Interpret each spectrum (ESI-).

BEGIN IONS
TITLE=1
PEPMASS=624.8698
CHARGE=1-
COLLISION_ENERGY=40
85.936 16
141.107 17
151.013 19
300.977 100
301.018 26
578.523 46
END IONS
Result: Reads as inorganic or metal-containing ion. (p = 0.65) The spectrum may be mixed. It comes off at 11.4 min.

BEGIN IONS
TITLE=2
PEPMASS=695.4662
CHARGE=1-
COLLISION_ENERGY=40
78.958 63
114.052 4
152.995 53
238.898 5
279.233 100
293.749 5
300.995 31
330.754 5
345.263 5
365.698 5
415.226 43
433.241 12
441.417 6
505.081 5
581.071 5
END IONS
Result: Composition C39H68O8P-; not identified further. It comes off at 11.5 min.

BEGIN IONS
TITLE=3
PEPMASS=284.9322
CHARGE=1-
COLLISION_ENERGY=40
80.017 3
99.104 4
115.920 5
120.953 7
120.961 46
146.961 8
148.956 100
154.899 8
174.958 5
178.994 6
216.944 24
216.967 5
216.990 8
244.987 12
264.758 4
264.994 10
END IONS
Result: Reads as inorganic or metal-containing ion. (p = 0.80) The spectrum may be mixed. It comes off at 11.5 min.

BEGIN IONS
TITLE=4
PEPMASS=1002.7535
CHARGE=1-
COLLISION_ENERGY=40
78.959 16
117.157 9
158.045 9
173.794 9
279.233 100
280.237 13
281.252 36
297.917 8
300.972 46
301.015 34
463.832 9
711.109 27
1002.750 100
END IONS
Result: Tentative composition C59H105NO9P-. It comes off at 11.5 min.

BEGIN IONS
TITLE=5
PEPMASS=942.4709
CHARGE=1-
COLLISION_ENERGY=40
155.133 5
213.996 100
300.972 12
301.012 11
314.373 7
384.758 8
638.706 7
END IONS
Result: [M+HCOO]- of C45H71NO17; a weak lead is midecamycin acetate, CCC(=O)OC1CC(=O)OC(C)CC=CC=CC(OC(C)=O)C(C)CC(CC=O)C(OC2OC(C)C(OC3CC(C)(OC(C)=O)C(OC(=O)CC)C(C)O3)C(N(C)C)C2O)C1OC or something close to it. (p = 0.69). It comes off at 11.5 min.
Chance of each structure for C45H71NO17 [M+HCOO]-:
- midecamycin acetate, CCC(=O)OC1CC(=O)OC(C)CC=CC=CC(OC(C)=O)C(C)CC(CC=O)C(OC2OC(C)C(OC3CC(C)(OC(C)=O)C(OC(=O)CC)C(C)O3)C(N(C)C)C2O)C1OC 35%
- not listed 65%

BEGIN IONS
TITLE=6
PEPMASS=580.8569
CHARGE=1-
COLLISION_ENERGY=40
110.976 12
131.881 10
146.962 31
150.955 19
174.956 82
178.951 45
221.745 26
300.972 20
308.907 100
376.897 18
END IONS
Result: Reads as inorganic or metal-containing ion. (p = 0.80). It comes off at 11.5 min.

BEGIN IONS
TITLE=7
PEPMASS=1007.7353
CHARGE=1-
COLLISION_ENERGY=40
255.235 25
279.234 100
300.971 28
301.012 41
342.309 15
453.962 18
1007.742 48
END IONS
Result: Likely formula C58H105O11P ([M-H]-, ion C58H104O11P-). It comes off at 11.5 min.

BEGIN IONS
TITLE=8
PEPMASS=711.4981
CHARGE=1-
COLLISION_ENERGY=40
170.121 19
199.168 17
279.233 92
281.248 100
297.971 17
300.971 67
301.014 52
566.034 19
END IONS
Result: Tentative composition C40H72O8P-. It comes off at 11.5 min.

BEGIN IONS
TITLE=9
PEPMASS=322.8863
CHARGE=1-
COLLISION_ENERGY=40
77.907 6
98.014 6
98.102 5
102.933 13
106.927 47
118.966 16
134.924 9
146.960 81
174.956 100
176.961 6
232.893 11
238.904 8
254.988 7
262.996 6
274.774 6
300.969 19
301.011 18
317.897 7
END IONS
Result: Reads as inorganic or metal-containing ion. (p = 0.80). It comes off at 11.5 min.

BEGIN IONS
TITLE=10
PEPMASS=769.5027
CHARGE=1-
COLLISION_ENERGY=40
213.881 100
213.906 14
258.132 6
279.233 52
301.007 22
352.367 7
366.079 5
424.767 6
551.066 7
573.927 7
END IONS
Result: Tentative composition C42H74O10P-. Some main peaks are unassigned, so the spectrum may be mixed. The spectrum may be mixed. It comes off at 11.5 min.

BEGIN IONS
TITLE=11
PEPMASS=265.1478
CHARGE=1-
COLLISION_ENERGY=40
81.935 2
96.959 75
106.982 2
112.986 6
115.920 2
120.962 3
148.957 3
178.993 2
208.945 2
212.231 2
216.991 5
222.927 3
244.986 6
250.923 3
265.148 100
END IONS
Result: Candidate ion formulas, none certain: C12H25O4S- (28% of fragment height). It comes off at 11.6 min.

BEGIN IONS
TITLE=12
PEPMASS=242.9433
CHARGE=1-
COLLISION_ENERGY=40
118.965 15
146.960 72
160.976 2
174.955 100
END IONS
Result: Reads as inorganic or metal-containing ion. A better scan would help confirm this. (p = 0.78). It comes off at 11.6 min.

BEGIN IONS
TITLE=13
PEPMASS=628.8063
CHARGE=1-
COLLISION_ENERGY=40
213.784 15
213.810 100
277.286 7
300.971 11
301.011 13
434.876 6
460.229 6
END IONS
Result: Reads as inorganic or metal-containing ion. (p = 0.65). It comes off at 11.6 min.

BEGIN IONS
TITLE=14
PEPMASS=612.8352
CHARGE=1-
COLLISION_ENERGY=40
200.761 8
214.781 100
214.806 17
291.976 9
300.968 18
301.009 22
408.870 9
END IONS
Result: Reads as inorganic or metal-containing ion. (p = 0.65). It comes off at 11.6 min.

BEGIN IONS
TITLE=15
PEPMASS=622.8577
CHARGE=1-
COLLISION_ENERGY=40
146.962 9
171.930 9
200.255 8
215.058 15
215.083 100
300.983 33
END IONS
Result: Reads as inorganic or metal-containing ion. A better scan would help confirm this. (p = 0.78). It comes off at 11.6 min.

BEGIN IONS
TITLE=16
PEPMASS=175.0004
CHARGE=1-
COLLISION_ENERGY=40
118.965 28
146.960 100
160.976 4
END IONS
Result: Reads as inorganic or metal-containing ion. (p = 0.80) The spectrum may be mixed. It comes off at 11.7 min.

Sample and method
Organism: Triticum aestivum
Acquired on: Thermo Q Exactive HF-X Orbitrap
Material: grain
Strain: Zhoumai 22
Extract: 80% methanol
Method: negative polarity, C18
This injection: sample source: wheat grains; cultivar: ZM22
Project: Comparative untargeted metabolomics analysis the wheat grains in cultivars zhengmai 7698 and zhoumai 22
